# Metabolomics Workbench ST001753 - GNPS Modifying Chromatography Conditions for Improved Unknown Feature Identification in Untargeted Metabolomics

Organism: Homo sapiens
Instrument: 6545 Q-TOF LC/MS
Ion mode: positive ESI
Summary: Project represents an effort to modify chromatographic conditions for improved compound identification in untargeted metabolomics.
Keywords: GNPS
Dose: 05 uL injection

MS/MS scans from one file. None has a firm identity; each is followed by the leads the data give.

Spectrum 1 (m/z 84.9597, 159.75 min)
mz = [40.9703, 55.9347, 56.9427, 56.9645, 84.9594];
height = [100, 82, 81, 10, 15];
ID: Likely inorganic or metal-containing ion.

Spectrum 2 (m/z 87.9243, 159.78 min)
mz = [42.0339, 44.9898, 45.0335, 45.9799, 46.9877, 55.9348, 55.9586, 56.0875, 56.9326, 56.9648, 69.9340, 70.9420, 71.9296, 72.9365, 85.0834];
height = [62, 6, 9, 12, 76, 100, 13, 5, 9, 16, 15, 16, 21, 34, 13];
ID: Likely inorganic or metal-containing ion.

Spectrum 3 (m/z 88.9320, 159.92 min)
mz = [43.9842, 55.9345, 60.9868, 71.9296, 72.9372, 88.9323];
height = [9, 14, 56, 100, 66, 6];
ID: Likely inorganic or metal-containing ion.

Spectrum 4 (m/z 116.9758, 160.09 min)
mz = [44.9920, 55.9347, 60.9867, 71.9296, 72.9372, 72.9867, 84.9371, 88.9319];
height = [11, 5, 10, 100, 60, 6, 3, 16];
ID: Likely inorganic or metal-containing ion.

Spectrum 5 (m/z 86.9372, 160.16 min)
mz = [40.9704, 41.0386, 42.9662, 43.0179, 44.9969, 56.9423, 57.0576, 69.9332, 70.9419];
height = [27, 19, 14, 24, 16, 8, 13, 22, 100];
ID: No confident match or formula.

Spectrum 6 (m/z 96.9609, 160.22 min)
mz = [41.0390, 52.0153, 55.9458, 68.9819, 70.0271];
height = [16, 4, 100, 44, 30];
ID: Likely inorganic or metal-containing ion.

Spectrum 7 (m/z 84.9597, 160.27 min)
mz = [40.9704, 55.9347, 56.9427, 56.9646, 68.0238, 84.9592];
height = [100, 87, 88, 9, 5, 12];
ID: Likely inorganic or metal-containing ion.

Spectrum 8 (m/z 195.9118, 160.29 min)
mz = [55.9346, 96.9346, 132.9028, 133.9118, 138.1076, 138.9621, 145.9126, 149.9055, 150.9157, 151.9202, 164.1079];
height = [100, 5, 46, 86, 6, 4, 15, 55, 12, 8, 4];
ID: Likely inorganic or metal-containing ion.
